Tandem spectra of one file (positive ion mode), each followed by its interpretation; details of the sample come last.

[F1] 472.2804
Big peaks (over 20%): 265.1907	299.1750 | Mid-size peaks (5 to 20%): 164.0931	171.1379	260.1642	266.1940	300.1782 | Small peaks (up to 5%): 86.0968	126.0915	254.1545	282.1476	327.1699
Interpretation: Small ions: 171.1379 C10H19O2+, 164.0931 C7H10N5+. No confident formula. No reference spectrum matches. RT 5.0 min.

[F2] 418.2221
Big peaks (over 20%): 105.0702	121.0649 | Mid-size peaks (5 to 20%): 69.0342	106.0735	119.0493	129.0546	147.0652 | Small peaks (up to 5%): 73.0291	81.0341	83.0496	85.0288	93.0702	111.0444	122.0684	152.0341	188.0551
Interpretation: Best ion formula, uncertain: C23H32NO6+. A better scan would help confirm this. (p = 0.72). RT 4.9 min.
Assigned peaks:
  147.0652: C6H11O4+
  129.0546: C6H9O3+
  121.0649: C8H9O+
  119.0493: C8H7O+
  105.0702: C8H9+
  69.0342: C4H5O+

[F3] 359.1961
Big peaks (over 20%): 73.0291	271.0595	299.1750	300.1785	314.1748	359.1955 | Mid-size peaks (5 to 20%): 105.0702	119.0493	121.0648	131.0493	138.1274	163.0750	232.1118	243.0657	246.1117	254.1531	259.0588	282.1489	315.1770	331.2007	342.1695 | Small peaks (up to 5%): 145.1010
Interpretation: Likely formula C20H26N2O4 ([M+H]+, ion C20H27N2O4+). RT 4.5 min.

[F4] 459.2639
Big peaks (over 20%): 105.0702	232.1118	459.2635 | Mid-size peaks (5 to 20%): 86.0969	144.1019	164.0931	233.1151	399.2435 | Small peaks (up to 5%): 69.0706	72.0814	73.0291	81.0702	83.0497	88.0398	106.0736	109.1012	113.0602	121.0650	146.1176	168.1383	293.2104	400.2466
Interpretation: Small ions: 164.0931 C7H10N5+, 146.1176 C7H16NO2+, 144.1019 C7H14NO2+, 105.0702 C8H9+, 88.0398 C3H6NO2+, 86.0969 C5H12N+. No confident formula. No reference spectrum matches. RT 5.0 min.

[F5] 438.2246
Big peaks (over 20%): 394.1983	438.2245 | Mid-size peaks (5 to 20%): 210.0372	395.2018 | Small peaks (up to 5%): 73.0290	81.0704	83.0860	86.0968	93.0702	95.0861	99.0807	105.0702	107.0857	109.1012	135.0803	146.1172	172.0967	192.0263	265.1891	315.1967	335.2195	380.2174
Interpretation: Ion formula C24H33NNaO5+; adduct and structure open. This ion alone may not settle the call. RT 4.6 min.

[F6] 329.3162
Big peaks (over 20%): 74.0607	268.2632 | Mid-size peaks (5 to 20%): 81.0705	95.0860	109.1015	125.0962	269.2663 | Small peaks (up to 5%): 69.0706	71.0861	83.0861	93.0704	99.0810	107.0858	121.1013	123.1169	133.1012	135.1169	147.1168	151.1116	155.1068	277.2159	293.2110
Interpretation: [M+H]+ of C19H40N2O2; a weak lead is N,N-dimethyl-3-(tetradecanoylamino)propan-1-amine oxide, CCCCCCCCCCCCCC(=O)NCCC[N+](C)(C)[O-] or something close to it. Likely class: Fatty Acyls. (p = 0.67). RT 5.6 min.
Ranked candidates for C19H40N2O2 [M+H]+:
  N,N-dimethyl-3-(tetradecanoylamino)propan-1-amine oxide, CCCCCCCCCCCCCC(=O)NCCC[N+](C)(C)[O-] 67%
  something else 33%
Assigned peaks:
  268.2632: C17H34NO+ (loss of C2H7NO)
  125.0962: C8H13O+
  109.1015: C8H13+
  95.0860: C7H11+
  81.0705: C6H9+
  74.0607: C3H8NO+

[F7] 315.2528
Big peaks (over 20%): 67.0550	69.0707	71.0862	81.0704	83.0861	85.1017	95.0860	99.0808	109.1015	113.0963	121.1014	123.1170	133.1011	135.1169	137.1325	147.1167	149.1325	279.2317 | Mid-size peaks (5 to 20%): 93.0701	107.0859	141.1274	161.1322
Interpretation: Likely formula C18H34O4 ([M+H]+, ion C18H35O4+). Likely class: Fatty Acyls. (p = 0.93). RT 5.2 min.
Assigned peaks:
  279.2317: C18H31O2+ (loss of 2 H2O)
  161.1322: C12H17+
  149.1325: C11H17+
  147.1167: C11H15+
  141.1274: C9H17O+
  137.1325: C10H17+
  135.1169: C10H15+
  133.1011: C10H13+
  123.1170: C9H15+
  121.1014: C9H13+
  113.0963: C7H13O+
  109.1015: C8H13+
  107.0859: C8H11+
  99.0808: C6H11O+
  95.0860: C7H11+
  93.0701: C7H9+
  85.1017: C6H13+
  83.0861: C6H11+
  81.0704: C6H9+
  71.0862: C5H11+
  69.0707: C5H9+
  67.0550: C5H7+

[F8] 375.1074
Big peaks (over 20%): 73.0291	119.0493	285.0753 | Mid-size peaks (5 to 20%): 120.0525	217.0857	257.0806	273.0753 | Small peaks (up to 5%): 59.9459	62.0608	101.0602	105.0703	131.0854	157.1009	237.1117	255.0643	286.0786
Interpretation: Likely formula C19H18O8 ([M+H]+, ion C19H19O8+). (p = 0.73). RT 5.6 min.
Assigned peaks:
  257.0806: C15H13O4+
  217.0857: C13H13O3+
  157.1009: C12H13+
  119.0493: C8H7O+
  73.0291: C3H5O2+

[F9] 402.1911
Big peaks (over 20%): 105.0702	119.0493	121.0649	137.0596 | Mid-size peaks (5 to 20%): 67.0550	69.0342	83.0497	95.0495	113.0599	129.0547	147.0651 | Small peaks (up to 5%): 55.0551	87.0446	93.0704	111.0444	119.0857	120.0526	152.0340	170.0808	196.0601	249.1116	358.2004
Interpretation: Best ion formula, uncertain: C22H28NO6+. (p = 0.55). RT 5.1 min.
Assigned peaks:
  147.0651: C6H11O4+
  137.0596: C8H9O2+
  129.0547: C6H9O3+
  121.0649: C8H9O+
  119.0493: C8H7O+
  113.0599: C6H9O2+
  105.0702: C8H9+
  95.0495: C6H7O+
  83.0497: C5H7O+
  69.0342: C4H5O+
  67.0550: C5H7+

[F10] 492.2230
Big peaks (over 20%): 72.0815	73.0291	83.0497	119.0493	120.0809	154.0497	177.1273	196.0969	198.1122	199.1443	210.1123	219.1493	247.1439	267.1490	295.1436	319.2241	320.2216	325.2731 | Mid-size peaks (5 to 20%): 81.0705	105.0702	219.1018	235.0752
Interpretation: Small ions: 120.0809 C8H10N+, 105.0702 C8H9+, 83.0497 C5H7O+. No confident formula. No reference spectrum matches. RT 5.8 min.

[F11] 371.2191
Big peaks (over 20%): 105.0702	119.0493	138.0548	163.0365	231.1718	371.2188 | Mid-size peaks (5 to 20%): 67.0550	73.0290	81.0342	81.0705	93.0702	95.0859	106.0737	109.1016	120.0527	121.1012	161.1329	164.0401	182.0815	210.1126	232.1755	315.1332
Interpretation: Best ion formula, uncertain: C21H32NaO4+. (p = 0.80). RT 5.1 min.
Assigned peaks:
  371.2188: precursor
  231.1718: C14H24NaO+
  163.0365: C7H8NaO3+
  161.1329: C12H17+
  121.1012: C9H13+
  119.0493: C8H7O+
  109.1016: C8H13+
  105.0702: C8H9+
  95.0859: C7H11+
  93.0702: C7H9+
  81.0705: C6H9+
  81.0342: C5H5O+
  73.0290: C3H5O2+
  67.0550: C5H7+

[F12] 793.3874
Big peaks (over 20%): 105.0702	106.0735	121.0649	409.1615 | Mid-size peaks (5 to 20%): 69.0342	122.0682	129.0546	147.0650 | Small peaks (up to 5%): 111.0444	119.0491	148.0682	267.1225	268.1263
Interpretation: Small ions: 129.0546 C6H9O3+, 121.0649 C8H9O+, 105.0702 C8H9+. No confident formula. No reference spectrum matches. RT 4.7 min.

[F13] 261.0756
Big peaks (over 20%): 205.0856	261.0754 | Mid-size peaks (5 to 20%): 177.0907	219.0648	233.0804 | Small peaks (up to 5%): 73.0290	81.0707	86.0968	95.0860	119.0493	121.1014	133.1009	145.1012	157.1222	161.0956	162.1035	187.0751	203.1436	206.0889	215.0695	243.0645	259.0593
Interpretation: Likely formula C14H12O5 ([M+H]+, ion C14H13O5+). (p = 0.87). RT 4.3 min.
Ranked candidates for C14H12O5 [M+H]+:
  Cc1cc(=O)oc2c(C=O)c(O)c3c(c12)CCCO3 6%
  6-hydroxy-2,3,8-trimethyl-4-oxochromene-5,7-dicarbaldehyde, Cc1oc2c(C)c(C=O)c(O)c(C=O)c2c(=O)c1C 4%
  7-hydroxy-2,3,5-trimethyl-4-oxochromene-6,8-dicarbaldehyde, Cc1oc2c(C=O)c(O)c(C=O)c(C)c2c(=O)c1C 4%
  something else 86%
Assigned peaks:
  261.0754: precursor
  233.0804: C13H13O4+ (loss of CO)
  219.0648: C12H11O4+ (loss of C2H2O)
  205.0856: C12H13O3+ (loss of C2O2)
  187.0751: C12H11O2+ (loss of C2H2O3)
  177.0907: C11H13O2+ (loss of C3O3)
  161.0956: C11H13O+ (loss of C3O4)
  145.1012: C11H13+
  119.0493: C8H7O+
  81.0707: C6H9+
  73.0290: C3H5O2+

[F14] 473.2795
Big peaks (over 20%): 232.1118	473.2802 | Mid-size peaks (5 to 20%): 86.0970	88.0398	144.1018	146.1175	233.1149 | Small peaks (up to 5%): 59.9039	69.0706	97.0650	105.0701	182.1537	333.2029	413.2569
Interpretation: Small ions: 146.1175 C7H16NO2+, 144.1018 C7H14NO2+, 88.0398 C3H6NO2+, 86.0970 C5H12N+. No confident formula. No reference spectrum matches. RT 5.2 min.

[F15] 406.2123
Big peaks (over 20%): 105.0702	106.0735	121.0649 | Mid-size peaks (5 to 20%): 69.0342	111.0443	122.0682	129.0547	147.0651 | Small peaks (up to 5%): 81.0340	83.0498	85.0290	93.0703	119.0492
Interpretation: Best ion formula, uncertain: C24H28N3O3+. (p = 0.58). RT 4.7 min.
Assigned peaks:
  129.0547: C6H9O3+
  121.0649: C8H9O+
  111.0443: C6H7O2+
  105.0702: C8H9+
  69.0342: C4H5O+

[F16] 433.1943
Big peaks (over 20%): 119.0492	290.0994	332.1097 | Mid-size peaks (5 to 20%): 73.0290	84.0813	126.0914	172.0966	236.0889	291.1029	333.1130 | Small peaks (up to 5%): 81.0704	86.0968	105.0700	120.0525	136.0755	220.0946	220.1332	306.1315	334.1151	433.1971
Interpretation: Small ions: 126.0914 C7H12NO+, 84.0813 C5H10N+, 73.0290 C3H5O2+. No confident formula. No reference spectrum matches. RT 4.3 min.

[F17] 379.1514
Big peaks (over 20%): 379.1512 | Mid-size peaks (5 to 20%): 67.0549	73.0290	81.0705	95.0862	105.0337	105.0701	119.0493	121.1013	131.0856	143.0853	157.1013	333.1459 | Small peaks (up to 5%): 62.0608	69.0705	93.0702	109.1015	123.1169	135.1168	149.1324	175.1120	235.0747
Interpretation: Best ion formula, uncertain: C21H24NaO5+. (p = 0.55). RT 5.6 min.
Assigned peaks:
  379.1512: precursor
  333.1459: C20H22NaO3+ (loss of CH2O2)
  175.1120: C12H15O+
  157.1013: C12H13+
  149.1324: C11H17+
  143.0853: C11H11+
  135.1168: C10H15+
  131.0856: C10H11+
  123.1169: C9H15+
  121.1013: C9H13+
  119.0493: C8H7O+
  109.1015: C8H13+
  105.0701: C8H9+
  105.0337: C7H5O+
  95.0862: C7H11+
  93.0702: C7H9+
  81.0705: C6H9+
  73.0290: C3H5O2+
  69.0705: C5H9+
  67.0549: C5H7+

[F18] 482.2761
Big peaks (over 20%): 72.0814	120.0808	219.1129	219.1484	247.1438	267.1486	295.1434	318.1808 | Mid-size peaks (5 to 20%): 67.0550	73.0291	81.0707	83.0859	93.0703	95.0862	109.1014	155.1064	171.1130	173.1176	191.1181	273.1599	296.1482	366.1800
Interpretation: Small ions: 173.1176 C9H17O3+, 171.1130 C8H15N2O2+, 120.0808 C8H10N+, 109.1014 C8H13+, 95.0862 C7H11+, 93.0703 C7H9+, 83.0859 C6H11+, 72.0814 C4H10N+. Ranked ion formulas (unconfirmed): C26H36N5O4+ (score 0.10, explains 79%). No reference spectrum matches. RT 4.9 min.

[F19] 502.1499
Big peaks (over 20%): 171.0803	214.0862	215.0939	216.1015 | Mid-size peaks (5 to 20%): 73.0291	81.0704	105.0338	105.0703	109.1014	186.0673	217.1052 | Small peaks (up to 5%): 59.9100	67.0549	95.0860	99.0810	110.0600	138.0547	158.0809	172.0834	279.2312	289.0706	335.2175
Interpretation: Small ions: 109.1014 C8H13+, 105.0703 C8H9+, 81.0704 C6H9+. No confident formula. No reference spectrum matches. RT 5.6 min.

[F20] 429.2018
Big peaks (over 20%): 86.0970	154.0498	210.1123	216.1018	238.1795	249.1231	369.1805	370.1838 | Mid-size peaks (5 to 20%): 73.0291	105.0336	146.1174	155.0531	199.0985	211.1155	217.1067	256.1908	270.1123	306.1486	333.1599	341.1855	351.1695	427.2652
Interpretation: Best ion formula, uncertain: C23H29N2O6+. (p = 0.55). RT 4.5 min.
Assigned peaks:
  351.1695: C18H25NO6+•
  333.1599: C21H21N2O2+ (loss of C2H8O4)
  306.1486: C20H20NO2+
  270.1123: C16H16NO3+
  249.1231: C13H17N2O3+
  216.1018: C13H14NO2+
  210.1123: C11H16NO3+
  154.0498: C7H8NO3+
  146.1174: C7H16NO2+
  105.0336: C7H5O+
  86.0970: C5H12N+
  73.0291: C3H5O2+

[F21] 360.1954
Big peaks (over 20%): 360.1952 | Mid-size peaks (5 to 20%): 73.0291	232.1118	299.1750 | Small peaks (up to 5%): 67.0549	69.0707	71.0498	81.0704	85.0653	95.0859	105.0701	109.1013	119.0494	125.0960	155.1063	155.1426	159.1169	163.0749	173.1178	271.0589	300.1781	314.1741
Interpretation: Small ions: 173.1178 C9H17O3+, 159.1169 C12H15+, 125.0960 C8H13O+, 109.1013 C8H13+, 105.0701 C8H9+, 95.0859 C7H11+, 85.0653 C5H9O+, 81.0704 C6H9+. No confident formula. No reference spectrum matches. RT 4.6 min.

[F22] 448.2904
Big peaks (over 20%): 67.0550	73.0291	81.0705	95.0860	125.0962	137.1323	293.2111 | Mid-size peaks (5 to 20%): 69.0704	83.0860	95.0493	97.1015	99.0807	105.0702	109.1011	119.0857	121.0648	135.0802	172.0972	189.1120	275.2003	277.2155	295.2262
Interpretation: Small ions: 172.0972 C8H14NO3+, 137.1323 C10H17+, 125.0962 C8H13O+, 121.0648 C8H9O+, 119.0857 C9H11+, 109.1011 C8H13+, 105.0702 C8H9+, 99.0807 C6H11O+, 97.1015 C7H13+, 95.0860 C7H11+, 95.0493 C6H7O+, 83.0860 C6H11+, 81.0705 C6H9+, 69.0704 C5H9+. No confident formula. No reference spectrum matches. RT 5.2 min.

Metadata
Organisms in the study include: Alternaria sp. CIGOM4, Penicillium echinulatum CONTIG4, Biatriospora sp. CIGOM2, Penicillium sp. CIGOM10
Mass spectrometer: Q Exactive Plus
Material: fungal solid rice culture extract
Extract: methanol-chloroform 1:1, defatted with hexane
Dataset: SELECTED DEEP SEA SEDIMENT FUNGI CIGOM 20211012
